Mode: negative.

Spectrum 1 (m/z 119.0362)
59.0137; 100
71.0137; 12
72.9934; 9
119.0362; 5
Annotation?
Tentative composition C5H3N4-. Another ion of the same compound would help confirm this. Some main peaks are unassigned, so the spectrum may be mixed. Eluted at 9.5 min. CE 53.

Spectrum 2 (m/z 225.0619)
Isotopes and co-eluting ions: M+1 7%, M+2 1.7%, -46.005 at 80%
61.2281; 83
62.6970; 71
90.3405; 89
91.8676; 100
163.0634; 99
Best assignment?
Tentative composition C8H9N4O4-. Another ion of the same compound would help confirm this. Some main peaks are unassigned, so the spectrum may be mixed. Eluted at 9.5 min. CE 53.

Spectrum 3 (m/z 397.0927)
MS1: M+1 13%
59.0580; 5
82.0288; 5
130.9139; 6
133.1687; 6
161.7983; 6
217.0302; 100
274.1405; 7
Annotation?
Formula candidates: C21H17O8- (41% of fragment height). Mass differences fit C6H12O6 to 217.0302. Eluted at 9.6 min. CE 53.

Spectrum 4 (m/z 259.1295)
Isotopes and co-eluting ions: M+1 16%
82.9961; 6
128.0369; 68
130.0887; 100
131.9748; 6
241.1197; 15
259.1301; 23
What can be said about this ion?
The ion is C11H19N2O5-. Likely class: Carboxylic acids and derivatives. A better scan would help confirm this. Confidence 0.97. Eluted at 9.6 min. CE 53.
Peaks: 130.0887 = C6H12NO2- | 241.1197 = C11H17N2O4- loss of H2O | 259.1301 = precursor

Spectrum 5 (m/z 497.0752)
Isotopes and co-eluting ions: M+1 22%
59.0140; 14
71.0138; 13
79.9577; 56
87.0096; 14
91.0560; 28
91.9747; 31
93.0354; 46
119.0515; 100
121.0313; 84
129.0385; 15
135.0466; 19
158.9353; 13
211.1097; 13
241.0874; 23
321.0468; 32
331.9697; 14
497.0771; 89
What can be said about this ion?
Formula candidates: C28H15F2N2O3S- (80% of fragment height). Eluted at 9.6 min. CE 53.

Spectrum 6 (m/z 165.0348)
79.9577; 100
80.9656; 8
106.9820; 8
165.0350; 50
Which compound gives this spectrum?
Reads as inorganic or metal-containing ion. Confidence 0.80. The spectrum may be mixed. Eluted at 9.6 min. CE 53.

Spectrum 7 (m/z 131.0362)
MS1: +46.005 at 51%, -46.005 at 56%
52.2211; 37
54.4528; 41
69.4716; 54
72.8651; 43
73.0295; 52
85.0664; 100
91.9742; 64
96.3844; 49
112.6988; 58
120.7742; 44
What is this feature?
Tentative composition C6H3N4-. Some main peaks are unassigned, so the spectrum may be mixed. Eluted at 9.6 min. CE 53.

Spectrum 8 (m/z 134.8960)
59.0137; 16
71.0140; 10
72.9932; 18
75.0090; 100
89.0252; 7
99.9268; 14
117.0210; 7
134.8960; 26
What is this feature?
Reads as inorganic or metal-containing ion. A better scan would help confirm this. Confidence 0.78. The spectrum may be mixed. Eluted at 9.7 min. CE 53.

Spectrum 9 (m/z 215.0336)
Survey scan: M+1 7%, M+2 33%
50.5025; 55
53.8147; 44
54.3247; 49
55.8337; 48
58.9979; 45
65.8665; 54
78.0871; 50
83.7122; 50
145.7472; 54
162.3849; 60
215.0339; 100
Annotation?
Tentative composition C7H8ClN4O2-. Another ion of the same compound would help confirm this. Some main peaks are unassigned, so the spectrum may be mixed. Eluted at 9.7 min. CE 53.

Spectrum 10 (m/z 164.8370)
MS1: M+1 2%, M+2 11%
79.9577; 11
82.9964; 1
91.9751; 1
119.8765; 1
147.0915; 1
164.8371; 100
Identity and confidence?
Reads as inorganic or metal-containing ion. Confidence 0.65. Eluted at 9.7 min. CE 53.

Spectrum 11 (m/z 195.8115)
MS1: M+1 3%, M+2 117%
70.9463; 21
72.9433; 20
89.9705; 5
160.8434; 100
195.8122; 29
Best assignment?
Reads as inorganic or metal-containing ion. Confidence 0.80. Eluted at 9.7 min. CE 53.

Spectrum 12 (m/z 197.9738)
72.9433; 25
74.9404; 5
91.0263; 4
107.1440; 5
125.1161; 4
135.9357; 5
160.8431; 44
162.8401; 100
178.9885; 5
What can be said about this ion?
Reads as inorganic or metal-containing ion. Confidence 0.80. The spectrum may be mixed. Eluted at 9.7 min. CE 53.

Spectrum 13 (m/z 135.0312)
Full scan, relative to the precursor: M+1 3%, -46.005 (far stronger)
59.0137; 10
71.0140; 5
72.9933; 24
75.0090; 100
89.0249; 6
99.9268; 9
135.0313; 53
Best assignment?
Unassigned. Eluted at 9.8 min. CE 53.

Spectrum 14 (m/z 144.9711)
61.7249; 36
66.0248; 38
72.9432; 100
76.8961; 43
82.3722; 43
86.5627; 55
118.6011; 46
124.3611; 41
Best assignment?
Reads as inorganic or metal-containing ion. A better scan would help confirm this. Confidence 0.78. Eluted at 9.8 min. CE 53.

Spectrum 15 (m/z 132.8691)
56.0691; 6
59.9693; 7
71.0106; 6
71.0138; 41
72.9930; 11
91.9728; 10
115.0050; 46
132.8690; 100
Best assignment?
Unknown. Eluted at 9.8 min. CE 53.

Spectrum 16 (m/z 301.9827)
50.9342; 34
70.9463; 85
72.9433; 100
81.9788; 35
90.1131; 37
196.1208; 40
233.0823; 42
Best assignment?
Reads as inorganic or metal-containing ion. Confidence 0.65. Eluted at 9.8 min. CE 53.

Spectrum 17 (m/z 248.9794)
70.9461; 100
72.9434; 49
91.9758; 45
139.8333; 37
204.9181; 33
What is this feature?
Tentative composition C10H5N2O2S2-. Some main peaks are unassigned, so the spectrum may be mixed. Eluted at 9.8 min. CE 53.

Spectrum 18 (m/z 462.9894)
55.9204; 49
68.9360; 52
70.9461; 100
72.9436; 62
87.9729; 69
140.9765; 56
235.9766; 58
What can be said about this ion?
Reads as inorganic or metal-containing ion. Confidence 0.65. Eluted at 9.8 min. CE 53.

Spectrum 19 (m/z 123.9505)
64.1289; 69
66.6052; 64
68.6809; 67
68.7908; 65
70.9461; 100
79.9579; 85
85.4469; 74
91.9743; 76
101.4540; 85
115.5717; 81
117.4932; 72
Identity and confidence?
Reads as inorganic or metal-containing ion. Confidence 0.80. Eluted at 9.8 min. CE 53.

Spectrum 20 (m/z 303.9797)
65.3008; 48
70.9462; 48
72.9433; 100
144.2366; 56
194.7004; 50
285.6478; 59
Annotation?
Reads as inorganic or metal-containing ion. A better scan would help confirm this. Confidence 0.78. Eluted at 9.9 min. CE 53.

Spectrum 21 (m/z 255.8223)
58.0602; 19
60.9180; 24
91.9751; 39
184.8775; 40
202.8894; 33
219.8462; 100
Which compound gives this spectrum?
Reads as inorganic or metal-containing ion. Confidence 0.80. Eluted at 9.9 min. CE 53.

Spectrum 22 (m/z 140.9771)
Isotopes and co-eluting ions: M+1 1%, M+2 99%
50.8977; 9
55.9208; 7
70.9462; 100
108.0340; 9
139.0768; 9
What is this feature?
Reads as inorganic or metal-containing ion. Confidence 0.65. Eluted at 9.9 min. CE 53.

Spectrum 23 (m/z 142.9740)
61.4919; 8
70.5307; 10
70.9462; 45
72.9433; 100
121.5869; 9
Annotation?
Reads as inorganic or metal-containing ion. A better scan would help confirm this. Confidence 0.78. Eluted at 9.9 min. CE 53.

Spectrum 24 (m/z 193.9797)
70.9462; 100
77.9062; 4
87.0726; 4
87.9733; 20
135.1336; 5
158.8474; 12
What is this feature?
Reads as inorganic or metal-containing ion. Confidence 0.80. Eluted at 9.9 min. CE 53.

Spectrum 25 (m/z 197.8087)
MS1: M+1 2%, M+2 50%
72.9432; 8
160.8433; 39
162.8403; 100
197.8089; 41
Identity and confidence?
Reads as inorganic or metal-containing ion. Confidence 0.80. Eluted at 10.1 min. CE 53.

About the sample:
Species: Rattus norvegicus
Instrument: Thermo Q Exactive Orbitrap
Preparation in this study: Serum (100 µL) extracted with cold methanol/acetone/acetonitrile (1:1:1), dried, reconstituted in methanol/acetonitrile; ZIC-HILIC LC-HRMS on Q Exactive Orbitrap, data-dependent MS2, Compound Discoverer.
Material: serum
Dose: 15 mg/kg/day
Time: 3 weeks treatment
Treatment: fluoxetine
Health: control (group housed)
Title: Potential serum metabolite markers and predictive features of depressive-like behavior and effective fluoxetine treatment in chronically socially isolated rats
